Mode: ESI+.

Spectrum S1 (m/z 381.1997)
155.0316 (7.0) <C5H8NaO4+>, 165.0661 (10.8) <C8H9N2O2+>, 192.1384 (12.7) <C12H18NO+ loss of C5H12NNaO5>, 194.1373 (6.1), 222.0880 (31.5), 222.1313 (7.6), 250.0827 (16.9), 268.1158 (49.1) <C11H19NNaO5+ loss of C6H11NO>, 281.1837 (9.6) <C13H26N2NaO3+ loss of C4H4O3>, 381.1992 (100.0) <C17H30N2NaO6+ precursor>
Interpretation: C17H30N2NaO6+; most likely C17H30N2O6 as [M+Na]+. No structure assigned. This ion alone may not settle the call. Estimated probability 0.80. RT 5.0 min.

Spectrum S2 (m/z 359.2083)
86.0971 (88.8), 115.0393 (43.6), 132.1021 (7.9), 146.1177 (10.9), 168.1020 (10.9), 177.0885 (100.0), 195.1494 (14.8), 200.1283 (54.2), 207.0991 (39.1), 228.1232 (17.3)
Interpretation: Low-mass fragments fit 146.1177 C7H16NO2+, 132.1021 C6H14NO2+, 115.0393 C5H7O3+, 86.0971 C5H12N+. RT 5.0 min.

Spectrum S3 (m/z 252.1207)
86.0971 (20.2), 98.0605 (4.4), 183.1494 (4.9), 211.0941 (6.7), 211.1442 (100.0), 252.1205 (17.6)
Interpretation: The ion is C11H19NNaO4+. This ion alone may not settle the call. Some main peaks are unassigned, so the spectrum may be mixed. RT 5.0 min.

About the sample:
Organism or sample type: Alteromonas
Instrument: Q Exactive
Extract: PPL SPE, acidified to pH 2
Genotype: wild type
Medium: iron-supplemented medium
Dataset: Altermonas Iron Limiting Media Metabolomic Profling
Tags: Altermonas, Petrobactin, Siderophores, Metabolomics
